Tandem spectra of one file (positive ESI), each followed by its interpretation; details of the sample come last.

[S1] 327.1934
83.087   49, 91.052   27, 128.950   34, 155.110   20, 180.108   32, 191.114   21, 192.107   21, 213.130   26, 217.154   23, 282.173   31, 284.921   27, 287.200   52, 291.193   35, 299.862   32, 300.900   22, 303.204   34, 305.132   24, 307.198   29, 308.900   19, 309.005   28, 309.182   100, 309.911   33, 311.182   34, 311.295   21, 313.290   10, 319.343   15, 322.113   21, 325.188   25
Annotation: Mass differences fit H2O to 309.182, CH3NO to 282.173. Low-mass fragments fit 83.087 C6H11+. tR 296 s.

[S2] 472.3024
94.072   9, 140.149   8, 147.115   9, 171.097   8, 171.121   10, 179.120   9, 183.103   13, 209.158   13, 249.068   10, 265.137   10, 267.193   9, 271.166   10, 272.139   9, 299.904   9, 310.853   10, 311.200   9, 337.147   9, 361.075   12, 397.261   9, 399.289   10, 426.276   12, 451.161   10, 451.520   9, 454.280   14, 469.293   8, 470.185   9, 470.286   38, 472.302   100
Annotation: Tentative composition C26H43NNaO5+. This ion alone may not settle the call. tR 298 s.

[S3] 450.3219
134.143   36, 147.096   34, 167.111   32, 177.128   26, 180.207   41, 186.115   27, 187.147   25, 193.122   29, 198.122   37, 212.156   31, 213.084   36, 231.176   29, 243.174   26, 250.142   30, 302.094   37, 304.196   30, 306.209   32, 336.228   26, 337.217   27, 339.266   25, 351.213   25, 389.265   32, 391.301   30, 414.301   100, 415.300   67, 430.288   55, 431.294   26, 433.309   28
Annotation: Tentative composition C26H44NO5+. Much of the strong signal is not assigned to this ion. tR 302 s.

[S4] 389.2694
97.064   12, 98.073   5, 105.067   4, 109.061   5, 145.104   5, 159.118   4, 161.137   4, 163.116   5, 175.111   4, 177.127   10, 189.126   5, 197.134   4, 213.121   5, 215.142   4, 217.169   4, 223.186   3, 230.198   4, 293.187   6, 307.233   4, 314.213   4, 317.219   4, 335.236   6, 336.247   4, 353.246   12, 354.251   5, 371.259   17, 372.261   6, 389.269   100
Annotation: Ion formula C24H37O4+; adduct and structure open. tR 303 s.

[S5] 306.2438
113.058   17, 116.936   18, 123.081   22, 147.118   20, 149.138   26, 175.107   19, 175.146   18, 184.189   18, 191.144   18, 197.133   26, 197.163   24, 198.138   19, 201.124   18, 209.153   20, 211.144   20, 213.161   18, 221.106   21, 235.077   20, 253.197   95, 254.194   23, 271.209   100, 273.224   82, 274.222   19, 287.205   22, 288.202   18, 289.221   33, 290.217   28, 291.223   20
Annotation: Ion formula C19H32NO2+; adduct and structure open. Much of the strong signal is not assigned to this ion. tR 306 s.

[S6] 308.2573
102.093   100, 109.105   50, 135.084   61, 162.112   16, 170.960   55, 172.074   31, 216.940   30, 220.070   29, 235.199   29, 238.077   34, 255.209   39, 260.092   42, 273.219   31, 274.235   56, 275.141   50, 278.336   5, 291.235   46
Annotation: Ion formula C19H34NO2+; adduct and structure open. Much of the strong signal is not assigned to this ion. tR 314 s.

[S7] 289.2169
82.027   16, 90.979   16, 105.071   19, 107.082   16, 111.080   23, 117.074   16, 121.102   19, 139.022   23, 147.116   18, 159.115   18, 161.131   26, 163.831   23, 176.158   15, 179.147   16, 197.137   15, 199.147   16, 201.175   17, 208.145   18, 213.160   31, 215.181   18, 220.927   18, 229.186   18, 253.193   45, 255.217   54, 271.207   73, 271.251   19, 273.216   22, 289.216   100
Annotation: Ion formula C19H29O2+; adduct and structure open. Much of the strong signal is not assigned to this ion. tR 322 s.

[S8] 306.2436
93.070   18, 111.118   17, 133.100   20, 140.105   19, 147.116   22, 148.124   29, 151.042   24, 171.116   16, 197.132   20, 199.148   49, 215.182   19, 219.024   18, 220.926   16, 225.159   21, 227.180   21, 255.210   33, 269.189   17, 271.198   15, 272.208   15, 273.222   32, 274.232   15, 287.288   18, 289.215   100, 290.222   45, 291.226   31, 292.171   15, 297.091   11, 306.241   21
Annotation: Tentative composition C19H32NO2+. tR 324 s.

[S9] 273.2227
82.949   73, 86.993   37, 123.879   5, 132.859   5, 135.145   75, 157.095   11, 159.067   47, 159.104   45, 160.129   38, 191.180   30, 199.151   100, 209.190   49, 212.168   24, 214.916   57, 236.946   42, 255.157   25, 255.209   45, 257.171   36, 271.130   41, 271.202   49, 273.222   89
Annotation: Ion formula C19H29O+; adduct and structure open. A better scan would help confirm this. Much of the strong signal is not assigned to this ion. tR 325 s.

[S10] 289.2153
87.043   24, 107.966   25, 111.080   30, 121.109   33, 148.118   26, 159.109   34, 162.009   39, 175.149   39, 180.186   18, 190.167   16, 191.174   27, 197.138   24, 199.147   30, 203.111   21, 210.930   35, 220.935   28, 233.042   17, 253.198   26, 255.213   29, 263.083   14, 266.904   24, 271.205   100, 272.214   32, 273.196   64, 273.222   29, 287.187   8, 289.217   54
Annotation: Tentative composition C19H29O2+. tR 326 s.

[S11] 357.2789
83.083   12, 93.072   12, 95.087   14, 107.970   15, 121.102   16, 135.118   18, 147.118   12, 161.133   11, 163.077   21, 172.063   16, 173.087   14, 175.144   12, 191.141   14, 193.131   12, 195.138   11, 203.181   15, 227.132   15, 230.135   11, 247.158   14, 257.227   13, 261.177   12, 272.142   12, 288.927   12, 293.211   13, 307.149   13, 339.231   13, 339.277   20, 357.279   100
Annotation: Tentative composition C24H37O2+. A better scan would help confirm this. tR 330 s.

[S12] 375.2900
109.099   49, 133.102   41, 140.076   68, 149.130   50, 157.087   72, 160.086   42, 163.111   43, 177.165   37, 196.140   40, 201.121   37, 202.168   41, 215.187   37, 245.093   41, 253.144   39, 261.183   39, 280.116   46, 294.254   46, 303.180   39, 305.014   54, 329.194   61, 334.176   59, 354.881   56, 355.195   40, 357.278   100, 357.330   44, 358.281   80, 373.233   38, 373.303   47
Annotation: Tentative composition C24H39O3+. Much of the strong signal is not assigned to this ion. tR 332 s.

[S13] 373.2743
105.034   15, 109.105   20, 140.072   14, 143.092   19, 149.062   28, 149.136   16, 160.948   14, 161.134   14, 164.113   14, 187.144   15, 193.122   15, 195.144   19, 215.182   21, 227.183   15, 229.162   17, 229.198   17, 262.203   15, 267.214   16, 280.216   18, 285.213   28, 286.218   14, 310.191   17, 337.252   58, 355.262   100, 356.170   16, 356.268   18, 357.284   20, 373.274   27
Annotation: Ion formula C24H37O3+; adduct and structure open. Much of the strong signal is not assigned to this ion. tR 335 s.

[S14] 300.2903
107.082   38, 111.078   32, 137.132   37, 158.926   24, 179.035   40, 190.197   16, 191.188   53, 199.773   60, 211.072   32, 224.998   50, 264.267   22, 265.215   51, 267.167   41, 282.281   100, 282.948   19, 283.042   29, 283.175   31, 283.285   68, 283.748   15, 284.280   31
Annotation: C18H38NO2+; most likely C18H37NO2 as [M+H]+. No structure assigned. Much of the strong signal is not assigned to this ion. tR 340 s.

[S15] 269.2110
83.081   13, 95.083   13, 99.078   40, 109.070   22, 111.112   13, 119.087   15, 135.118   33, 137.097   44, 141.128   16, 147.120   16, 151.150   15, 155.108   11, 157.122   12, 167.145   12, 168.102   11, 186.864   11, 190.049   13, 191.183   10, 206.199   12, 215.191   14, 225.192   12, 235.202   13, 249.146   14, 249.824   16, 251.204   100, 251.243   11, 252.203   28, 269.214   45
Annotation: Tentative composition C16H29O3+. Much of the strong signal is not assigned to this ion. tR 353 s.

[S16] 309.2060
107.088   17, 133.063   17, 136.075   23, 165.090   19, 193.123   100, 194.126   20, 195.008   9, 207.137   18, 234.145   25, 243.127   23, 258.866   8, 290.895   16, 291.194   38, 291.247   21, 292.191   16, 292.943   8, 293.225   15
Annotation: Tentative composition C18H29O4+. tR 357 s.
Peak assignments: m/z 133.063 C9H9O+; m/z 165.090 C10H13O2+; m/z 193.123 C12H17O2+; m/z 207.137 C13H19O2+; m/z 291.194 C18H27O3+ (H2O lost)

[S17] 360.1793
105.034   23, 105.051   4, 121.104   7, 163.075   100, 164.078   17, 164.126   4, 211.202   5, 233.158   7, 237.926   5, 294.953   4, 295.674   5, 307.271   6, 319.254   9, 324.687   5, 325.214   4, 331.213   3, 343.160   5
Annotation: Ion formula C20H26NO5+; adduct and structure open. A better scan would help confirm this. tR 367 s.
Peak assignments: m/z 105.034 C7H5O+; m/z 163.075 C10H11O2+

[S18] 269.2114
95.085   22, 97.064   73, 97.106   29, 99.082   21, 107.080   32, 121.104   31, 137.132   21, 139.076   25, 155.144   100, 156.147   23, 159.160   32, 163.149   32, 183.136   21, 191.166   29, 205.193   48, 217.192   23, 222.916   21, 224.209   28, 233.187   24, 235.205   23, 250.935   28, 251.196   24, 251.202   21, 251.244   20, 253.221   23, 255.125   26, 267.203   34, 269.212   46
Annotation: Tentative composition C16H29O3+. Much of the strong signal is not assigned to this ion. tR 370 s.

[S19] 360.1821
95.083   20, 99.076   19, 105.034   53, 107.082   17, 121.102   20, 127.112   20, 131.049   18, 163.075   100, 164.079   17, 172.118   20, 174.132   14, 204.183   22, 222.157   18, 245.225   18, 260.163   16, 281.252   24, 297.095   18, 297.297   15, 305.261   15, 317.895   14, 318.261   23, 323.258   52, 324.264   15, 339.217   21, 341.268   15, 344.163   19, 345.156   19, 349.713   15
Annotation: Ion formula C20H26NO5+; adduct and structure open. A better scan would help confirm this. Much of the strong signal is not assigned to this ion. tR 370 s.

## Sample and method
Sample origin: Homo sapiens
Instrument: maXis
Sample metadata: method: C18 positive ESI, maXis Q-TOF; material: skin swab, Armpit; time: week 9; treatment: personal products resumed; clinical group: healthy
Data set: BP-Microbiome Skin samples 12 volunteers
